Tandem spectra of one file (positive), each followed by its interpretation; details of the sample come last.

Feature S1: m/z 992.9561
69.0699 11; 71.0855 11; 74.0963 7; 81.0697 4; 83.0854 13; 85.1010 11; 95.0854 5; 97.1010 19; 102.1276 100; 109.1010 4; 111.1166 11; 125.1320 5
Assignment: Small ions: 125.1320 C9H17+, 111.1166 C8H15+, 102.1276 C6H16N+, 97.1010 C7H13+, 85.1010 C6H13+, 83.0854 C6H11+, 74.0963 C4H12N+, 71.0855 C5H11+, 69.0699 C5H9+. CE 27.5.

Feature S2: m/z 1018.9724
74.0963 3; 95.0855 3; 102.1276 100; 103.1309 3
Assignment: Ion formula probably C65H128NO6+. Likely class: Glycerolipids. CE 27.5.

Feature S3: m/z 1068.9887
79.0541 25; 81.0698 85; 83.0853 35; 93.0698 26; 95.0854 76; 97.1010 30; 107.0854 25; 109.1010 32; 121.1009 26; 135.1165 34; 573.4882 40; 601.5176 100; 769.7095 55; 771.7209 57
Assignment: Ion formula probably C69H130NO6+. CE 27.5.
Fragment ions: m/z 771.7209 C51H95O4+; m/z 601.5176 C39H69O4+; m/z 135.1165 C10H15+; m/z 109.1010 C8H13+; m/z 107.0854 C8H11+; m/z 97.1010 C7H13+; m/z 95.0854 C7H11+; m/z 93.0698 C7H9+; m/z 83.0853 C6H11+; m/z 81.0698 C6H9+; m/z 79.0541 C6H7+

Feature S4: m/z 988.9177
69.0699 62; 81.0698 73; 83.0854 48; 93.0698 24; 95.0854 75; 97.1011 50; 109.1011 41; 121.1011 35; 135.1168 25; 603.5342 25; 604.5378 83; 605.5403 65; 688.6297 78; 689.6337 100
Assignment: Ion formula C63H120NO6+; adduct and structure open. Likely class: Glycerolipids. What was isolated is the M+2 isotope of that ion. CE 27.5.

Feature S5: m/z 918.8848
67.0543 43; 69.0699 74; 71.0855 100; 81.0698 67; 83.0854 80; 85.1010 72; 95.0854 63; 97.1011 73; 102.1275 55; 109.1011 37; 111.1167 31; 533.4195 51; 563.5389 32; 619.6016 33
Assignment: Ion formula probably C59H116NO5+. CE 27.5.
Fragment ions: m/z 619.6016 C41H79O3+; m/z 563.5389 C37H71O3+; m/z 111.1167 C8H15+; m/z 109.1011 C8H13+; m/z 97.1011 C7H13+; m/z 95.0854 C7H11+; m/z 85.1010 C6H13+; m/z 83.0854 C6H11+; m/z 81.0698 C6H9+; m/z 71.0855 C5H11+; m/z 69.0699 C5H9+; m/z 67.0543 C5H7+

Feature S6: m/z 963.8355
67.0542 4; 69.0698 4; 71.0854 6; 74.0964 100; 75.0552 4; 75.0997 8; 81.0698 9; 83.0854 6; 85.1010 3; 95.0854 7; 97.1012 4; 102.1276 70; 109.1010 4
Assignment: Ion formula C61H112NaO6+; adduct and structure open. This ion alone may not settle the call. Some main peaks are unassigned, so the spectrum may be mixed. CE 27.5.

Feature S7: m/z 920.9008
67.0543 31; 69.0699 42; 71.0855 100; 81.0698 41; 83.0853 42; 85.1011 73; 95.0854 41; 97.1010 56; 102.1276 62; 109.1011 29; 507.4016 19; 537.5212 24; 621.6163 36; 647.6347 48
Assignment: Ion formula C59H118NO5+; adduct and structure open. Likely class: Glycerolipids. This scan alone may not settle the call. CE 27.5.
Fragment ions: m/z 647.6347 C43H83O3+; m/z 621.6163 C41H81O3+; m/z 109.1011 C8H13+; m/z 97.1010 C7H13+; m/z 95.0854 C7H11+; m/z 85.1011 C6H13+; m/z 83.0853 C6H11+; m/z 81.0698 C6H9+; m/z 71.0855 C5H11+; m/z 69.0699 C5H9+; m/z 67.0543 C5H7+

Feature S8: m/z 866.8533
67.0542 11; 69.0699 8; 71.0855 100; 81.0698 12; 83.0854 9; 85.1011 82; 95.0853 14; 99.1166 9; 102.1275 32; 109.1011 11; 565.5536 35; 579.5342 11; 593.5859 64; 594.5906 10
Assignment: Ion formula probably C55H112NO5+. Likely class: Glycerolipids. CE 27.5.
Fragment ions: m/z 593.5859 C39H77O3+; m/z 565.5536 C37H73O3+; m/z 109.1011 C8H13+; m/z 99.1166 C7H15+; m/z 95.0853 C7H11+; m/z 85.1011 C6H13+; m/z 83.0854 C6H11+; m/z 81.0698 C6H9+; m/z 71.0855 C5H11+; m/z 69.0699 C5H9+; m/z 67.0542 C5H7+

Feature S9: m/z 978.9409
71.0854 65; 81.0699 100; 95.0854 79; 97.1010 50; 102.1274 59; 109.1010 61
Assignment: Ion formula probably C62H124NO6+. Likely class: Glycerolipids. CE 27.5.
Fragment ions: m/z 109.1010 C8H13+; m/z 97.1010 C7H13+; m/z 95.0854 C7H11+; m/z 81.0699 C6H9+; m/z 71.0854 C5H11+

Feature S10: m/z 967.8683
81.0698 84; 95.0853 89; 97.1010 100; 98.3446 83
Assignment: Ion formula probably C61H116NaO6+. CE 27.5.
Fragment ions: m/z 97.1010 C7H13+; m/z 95.0853 C7H11+; m/z 81.0698 C6H9+

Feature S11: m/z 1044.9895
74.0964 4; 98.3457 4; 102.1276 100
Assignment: Ion formula probably C67H130NO6+. CE 27.5.

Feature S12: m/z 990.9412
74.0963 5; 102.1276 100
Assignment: Ion formula probably C63H124NO6+. CE 27.5.

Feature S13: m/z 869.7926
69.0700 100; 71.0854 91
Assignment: Ion formula probably C55H106NaO5+. CE 27.5.
Fragment ions: m/z 71.0854 C5H11+; m/z 69.0700 C5H9+

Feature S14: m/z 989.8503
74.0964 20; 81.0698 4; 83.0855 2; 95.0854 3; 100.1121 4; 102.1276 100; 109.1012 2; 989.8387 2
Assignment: Ion formula C63H114NaO6+; adduct and structure open. This ion alone may not settle the call. Some main peaks are unassigned, so the spectrum may be mixed. CE 27.5.

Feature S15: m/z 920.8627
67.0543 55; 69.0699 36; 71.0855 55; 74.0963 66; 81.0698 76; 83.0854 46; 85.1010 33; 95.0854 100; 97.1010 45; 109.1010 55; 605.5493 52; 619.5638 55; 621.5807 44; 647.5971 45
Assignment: Ion formula probably C58H114NO6+. This spectrum alone may not be enough to confirm it. CE 27.5.
Fragment ions: m/z 647.5971 C42H79O4+; m/z 621.5807 C40H77O4+; m/z 619.5638 C40H75O4+; m/z 605.5493 C39H73O4+; m/z 109.1010 C8H13+; m/z 97.1010 C7H13+; m/z 95.0854 C7H11+; m/z 85.1010 C6H13+; m/z 83.0854 C6H11+; m/z 81.0698 C6H9+; m/z 71.0855 C5H11+; m/z 69.0699 C5H9+; m/z 67.0543 C5H7+

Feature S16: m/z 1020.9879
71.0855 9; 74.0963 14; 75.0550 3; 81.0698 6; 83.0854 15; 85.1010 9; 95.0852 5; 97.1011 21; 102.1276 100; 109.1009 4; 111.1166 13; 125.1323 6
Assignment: Small ions: 125.1323 C9H17+, 111.1166 C8H15+, 102.1276 C6H16N+, 97.1011 C7H13+, 85.1010 C6H13+, 83.0854 C6H11+, 81.0698 C6H9+, 74.0963 C4H12N+, 71.0855 C5H11+. CE 27.5.

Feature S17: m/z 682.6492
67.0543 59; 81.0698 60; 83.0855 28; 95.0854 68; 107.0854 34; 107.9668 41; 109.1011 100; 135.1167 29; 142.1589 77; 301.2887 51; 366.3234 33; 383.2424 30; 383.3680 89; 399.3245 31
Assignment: Ion formula probably C46H84NO2+. CE 27.5.
Fragment ions: m/z 399.3245 C27H43O2+; m/z 301.2887 C22H37+; m/z 135.1167 C10H15+; m/z 109.1011 C8H13+; m/z 107.0854 C8H11+; m/z 95.0854 C7H11+; m/z 83.0855 C6H11+; m/z 81.0698 C6H9+; m/z 67.0543 C5H7+

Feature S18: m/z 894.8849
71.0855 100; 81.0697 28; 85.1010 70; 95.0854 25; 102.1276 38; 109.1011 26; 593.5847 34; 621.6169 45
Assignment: Ion formula probably C57H116NO5+. CE 27.5.
Fragment ions: m/z 621.6169 C41H81O3+; m/z 593.5847 C39H77O3+; m/z 109.1011 C8H13+; m/z 95.0854 C7H11+; m/z 85.1010 C6H13+; m/z 81.0697 C6H9+; m/z 71.0855 C5H11+

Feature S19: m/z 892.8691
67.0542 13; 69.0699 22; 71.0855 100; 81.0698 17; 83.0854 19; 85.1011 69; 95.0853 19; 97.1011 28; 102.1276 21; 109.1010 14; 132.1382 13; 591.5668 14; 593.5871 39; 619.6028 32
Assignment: Ion formula probably C57H114NO5+. This spectrum alone may not be enough to confirm it. CE 27.5.
Fragment ions: m/z 619.6028 C41H79O3+; m/z 593.5871 C39H77O3+; m/z 109.1010 C8H13+; m/z 97.1011 C7H13+; m/z 95.0853 C7H11+; m/z 85.1011 C6H13+; m/z 83.0854 C6H11+; m/z 81.0698 C6H9+; m/z 71.0855 C5H11+; m/z 69.0699 C5H9+; m/z 67.0542 C5H7+

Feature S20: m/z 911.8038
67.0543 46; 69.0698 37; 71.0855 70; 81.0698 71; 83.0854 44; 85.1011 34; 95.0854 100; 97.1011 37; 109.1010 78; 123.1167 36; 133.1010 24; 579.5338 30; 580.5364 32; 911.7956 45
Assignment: C57H108NaO6+; most likely C57H108O6 as [M+Na]+. No structure assigned. Likely class: Glycerolipids. CE 27.5.
Fragment ions: m/z 911.7956 C57H108NaO6+ (precursor); m/z 579.5338 C37H71O4+; m/z 133.1010 C10H13+; m/z 109.1010 C8H13+; m/z 97.1011 C7H13+; m/z 95.0854 C7H11+; m/z 85.1011 C6H13+; m/z 83.0854 C6H11+; m/z 81.0698 C6H9+; m/z 71.0855 C5H11+; m/z 69.0698 C5H9+; m/z 67.0543 C5H7+

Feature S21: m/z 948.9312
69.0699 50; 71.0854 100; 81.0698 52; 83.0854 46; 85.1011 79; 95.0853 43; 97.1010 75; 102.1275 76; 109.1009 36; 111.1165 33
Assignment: Ion formula probably C61H122NO5+. CE 27.5.
Fragment ions: m/z 111.1165 C8H15+; m/z 109.1009 C8H13+; m/z 97.1010 C7H13+; m/z 95.0853 C7H11+; m/z 85.1011 C6H13+; m/z 83.0854 C6H11+; m/z 81.0698 C6H9+; m/z 71.0854 C5H11+; m/z 69.0699 C5H9+

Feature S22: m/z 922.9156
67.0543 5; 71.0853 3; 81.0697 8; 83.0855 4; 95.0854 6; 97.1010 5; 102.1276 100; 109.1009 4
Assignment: Small ions: 102.1276 C6H16N+, 95.0854 C7H11+, 81.0697 C6H9+, 67.0543 C5H7+. CE 27.5.

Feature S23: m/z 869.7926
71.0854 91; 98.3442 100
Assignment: Ion formula C55H106NaO5+; adduct and structure open. This ion alone may not settle the call. Some main peaks are unassigned, so the spectrum may be mixed. CE 27.5.

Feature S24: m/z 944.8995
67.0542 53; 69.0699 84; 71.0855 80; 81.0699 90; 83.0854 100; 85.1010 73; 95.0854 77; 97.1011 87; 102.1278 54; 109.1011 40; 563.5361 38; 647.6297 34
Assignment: Ion formula probably C61H118NO5+. CE 27.5.
Fragment ions: m/z 109.1011 C8H13+; m/z 97.1011 C7H13+; m/z 95.0854 C7H11+; m/z 85.1010 C6H13+; m/z 83.0854 C6H11+; m/z 81.0699 C6H9+; m/z 71.0855 C5H11+; m/z 69.0699 C5H9+; m/z 67.0542 C5H7+

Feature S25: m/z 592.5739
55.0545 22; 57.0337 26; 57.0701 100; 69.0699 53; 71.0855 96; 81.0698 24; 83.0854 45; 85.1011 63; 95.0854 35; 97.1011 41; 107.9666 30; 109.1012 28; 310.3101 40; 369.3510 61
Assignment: Small ions: 109.1012 C8H13+, 97.1011 C7H13+, 95.0854 C7H11+, 85.1011 C6H13+, 83.0854 C6H11+, 81.0698 C6H9+, 71.0855 C5H11+, 69.0699 C5H9+, 57.0701 C4H9+, 57.0337 C3H5O+, 55.0545 C4H7+. CE 27.5.

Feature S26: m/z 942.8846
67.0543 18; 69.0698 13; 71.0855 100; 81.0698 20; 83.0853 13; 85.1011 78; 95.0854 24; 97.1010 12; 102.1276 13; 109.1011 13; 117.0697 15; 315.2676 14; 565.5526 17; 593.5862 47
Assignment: Small ions: 117.0697 C9H9+, 109.1011 C8H13+, 102.1276 C6H16N+, 97.1010 C7H13+, 95.0854 C7H11+, 85.1011 C6H13+, 83.0853 C6H11+, 81.0698 C6H9+, 71.0855 C5H11+, 69.0698 C5H9+, 67.0543 C5H7+. CE 27.5.

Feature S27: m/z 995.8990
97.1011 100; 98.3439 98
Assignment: Ion formula probably C63H120NaO6+. CE 27.5.
Fragment ions: m/z 97.1011 C7H13+

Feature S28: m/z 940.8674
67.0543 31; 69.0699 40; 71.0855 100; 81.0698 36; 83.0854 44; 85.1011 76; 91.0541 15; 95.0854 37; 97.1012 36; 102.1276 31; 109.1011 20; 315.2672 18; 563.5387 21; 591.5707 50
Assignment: Ion formula probably C61H114NO5+. CE 27.5.
Fragment ions: m/z 591.5707 C39H75O3+; m/z 563.5387 C37H71O3+; m/z 315.2672 C22H35O+; m/z 109.1011 C8H13+; m/z 97.1012 C7H13+; m/z 95.0854 C7H11+; m/z 91.0541 C7H7+; m/z 85.1011 C6H13+; m/z 83.0854 C6H11+; m/z 81.0698 C6H9+; m/z 71.0855 C5H11+; m/z 69.0699 C5H9+; m/z 67.0543 C5H7+

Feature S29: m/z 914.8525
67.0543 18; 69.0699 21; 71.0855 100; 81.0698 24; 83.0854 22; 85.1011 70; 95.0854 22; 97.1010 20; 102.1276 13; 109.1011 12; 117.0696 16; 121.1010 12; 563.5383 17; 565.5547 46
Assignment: C59H112NO5+; most likely C59H108O5 as [M+NH4]+. No structure assigned. CE 27.5.
Fragment ions: m/z 565.5547 C37H73O3+; m/z 563.5383 C37H71O3+; m/z 117.0696 C9H9+; m/z 109.1011 C8H13+; m/z 97.1010 C7H13+; m/z 95.0854 C7H11+; m/z 85.1011 C6H13+; m/z 83.0854 C6H11+; m/z 81.0698 C6H9+; m/z 71.0855 C5H11+; m/z 69.0699 C5H9+; m/z 67.0543 C5H7+
